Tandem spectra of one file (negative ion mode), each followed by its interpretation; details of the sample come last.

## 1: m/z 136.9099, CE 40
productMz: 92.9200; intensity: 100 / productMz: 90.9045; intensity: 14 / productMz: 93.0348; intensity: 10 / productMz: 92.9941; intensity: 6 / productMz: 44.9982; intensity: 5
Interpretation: Precursor loses CO2 to 92.9200. The spectrum may be mixed. RT = 3.0 min

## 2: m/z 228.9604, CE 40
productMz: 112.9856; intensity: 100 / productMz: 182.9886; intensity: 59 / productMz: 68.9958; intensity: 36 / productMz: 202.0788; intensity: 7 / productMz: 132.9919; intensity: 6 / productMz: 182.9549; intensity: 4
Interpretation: Reads as magnesium adduct ion (MgC3H6O8Cl-). The spectrum may be mixed. RT = 3.0 min

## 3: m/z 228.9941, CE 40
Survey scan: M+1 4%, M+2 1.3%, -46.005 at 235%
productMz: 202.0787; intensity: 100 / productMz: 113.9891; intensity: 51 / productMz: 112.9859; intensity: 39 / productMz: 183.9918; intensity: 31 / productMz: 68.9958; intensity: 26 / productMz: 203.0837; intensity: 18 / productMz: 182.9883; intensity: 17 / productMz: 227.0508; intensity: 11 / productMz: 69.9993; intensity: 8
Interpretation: Precursor loses CH2O2 to 182.9883. Tentative composition C4H3F6O4-. Much of the strong signal is not assigned to this ion. RT = 3.0 min

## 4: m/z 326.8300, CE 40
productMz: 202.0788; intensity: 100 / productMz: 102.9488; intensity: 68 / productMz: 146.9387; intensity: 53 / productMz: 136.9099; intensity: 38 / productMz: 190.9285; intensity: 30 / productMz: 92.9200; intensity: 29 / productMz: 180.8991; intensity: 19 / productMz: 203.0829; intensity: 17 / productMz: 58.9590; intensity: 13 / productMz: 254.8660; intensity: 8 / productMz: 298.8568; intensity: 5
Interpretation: Reads as inorganic or metal-containing ion. The spectrum may be mixed. RT = 3.0 min

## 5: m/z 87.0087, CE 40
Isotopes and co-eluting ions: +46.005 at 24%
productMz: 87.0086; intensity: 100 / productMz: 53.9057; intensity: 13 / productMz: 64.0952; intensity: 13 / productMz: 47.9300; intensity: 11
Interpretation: Tentative composition C3H3O3-. May be an in-source fragment. RT = 3.0 min

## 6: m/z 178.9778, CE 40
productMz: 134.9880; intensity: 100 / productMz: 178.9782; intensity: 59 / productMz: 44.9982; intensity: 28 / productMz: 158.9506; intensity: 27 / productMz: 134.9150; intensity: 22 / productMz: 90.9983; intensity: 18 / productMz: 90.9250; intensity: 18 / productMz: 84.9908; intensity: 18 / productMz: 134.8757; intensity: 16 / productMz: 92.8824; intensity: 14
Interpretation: Reads as inorganic or metal-containing ion. A better scan would help confirm this. RT = 3.1 min

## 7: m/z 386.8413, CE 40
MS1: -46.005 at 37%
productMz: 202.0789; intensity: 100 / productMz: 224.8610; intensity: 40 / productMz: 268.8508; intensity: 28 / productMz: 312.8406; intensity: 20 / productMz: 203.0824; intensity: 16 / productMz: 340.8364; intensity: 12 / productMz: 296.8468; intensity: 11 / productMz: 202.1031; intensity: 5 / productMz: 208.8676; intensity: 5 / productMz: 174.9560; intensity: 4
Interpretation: Reads as inorganic or metal-containing ion. RT = 3.1 min

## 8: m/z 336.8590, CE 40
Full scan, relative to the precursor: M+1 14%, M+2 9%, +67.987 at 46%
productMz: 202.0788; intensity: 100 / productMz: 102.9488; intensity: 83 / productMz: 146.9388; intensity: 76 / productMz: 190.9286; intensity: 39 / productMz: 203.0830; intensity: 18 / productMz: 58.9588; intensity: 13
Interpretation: Reads as inorganic or metal-containing ion. RT = 3.1 min

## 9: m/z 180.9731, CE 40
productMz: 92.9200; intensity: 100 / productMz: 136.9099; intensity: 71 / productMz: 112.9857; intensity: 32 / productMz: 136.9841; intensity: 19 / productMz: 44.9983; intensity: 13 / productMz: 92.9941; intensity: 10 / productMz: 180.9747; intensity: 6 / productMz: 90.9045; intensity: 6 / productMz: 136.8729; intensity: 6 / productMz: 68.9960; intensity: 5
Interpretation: Reads as inorganic or metal-containing ion. The spectrum may be mixed. RT = 3.2 min

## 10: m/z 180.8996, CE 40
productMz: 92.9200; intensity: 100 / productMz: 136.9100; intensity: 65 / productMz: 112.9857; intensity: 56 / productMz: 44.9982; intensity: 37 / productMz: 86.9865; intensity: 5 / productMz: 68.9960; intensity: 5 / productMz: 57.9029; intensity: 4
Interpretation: Reads as inorganic or metal-containing ion. A better scan would help confirm this. The spectrum may be mixed. RT = 3.3 min

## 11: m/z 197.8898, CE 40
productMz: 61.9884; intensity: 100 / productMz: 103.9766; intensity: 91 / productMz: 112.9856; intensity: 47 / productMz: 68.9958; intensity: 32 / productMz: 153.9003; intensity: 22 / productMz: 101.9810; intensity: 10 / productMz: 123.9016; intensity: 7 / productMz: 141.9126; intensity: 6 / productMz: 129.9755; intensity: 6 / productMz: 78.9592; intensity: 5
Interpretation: Reads as inorganic or metal-containing ion. The spectrum may be mixed. RT = 3.3 min

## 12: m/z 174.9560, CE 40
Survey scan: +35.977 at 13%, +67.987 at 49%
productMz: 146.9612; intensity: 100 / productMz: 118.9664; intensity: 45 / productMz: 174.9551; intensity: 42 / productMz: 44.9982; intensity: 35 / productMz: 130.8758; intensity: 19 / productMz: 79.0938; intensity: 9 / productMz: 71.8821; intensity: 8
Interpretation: Reads as calcium adduct ion (CaC3H3O6-). RT = 3.4 min

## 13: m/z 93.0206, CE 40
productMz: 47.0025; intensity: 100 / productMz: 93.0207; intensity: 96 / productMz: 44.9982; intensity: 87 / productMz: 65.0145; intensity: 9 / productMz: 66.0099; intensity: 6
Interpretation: Tentative composition C3HN4-. May be an in-source fragment. Much of the strong signal is not assigned to this ion. The spectrum may be mixed. RT = 3.4 min

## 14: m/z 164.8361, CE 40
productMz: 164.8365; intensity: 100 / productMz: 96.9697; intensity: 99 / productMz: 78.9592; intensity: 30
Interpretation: Reads as inorganic or metal-containing ion. RT = 3.4 min

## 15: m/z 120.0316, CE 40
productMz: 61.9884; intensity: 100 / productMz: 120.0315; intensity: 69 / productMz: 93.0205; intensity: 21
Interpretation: Tentative composition C4H2N5-. A better scan would help confirm this. The spectrum may be mixed. RT = 3.4 min

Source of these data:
Acquired on: Thermo Orbitrap Exploris 240
Study design: Gastrolobium bilobum plants were studied to find the biosynthetic pathway leading to fluoroacetate. Plants were grown with or without sodium fluoride or fed 13C-labelled precursors, and different tissues were extracted and analysed by untargeted HILIC LC-MS.
Run type: pooled QC
Sample metadata: treatment factor: No Treatment; tissue factor: Pooled Sample; material: Plant; chromatography: HILIC; Acquity BEH (50 mm length × 2.1 mm i.d. 1.7 µm particle size)
Data set: Untargeted analysis of Gastrolobium bilobum
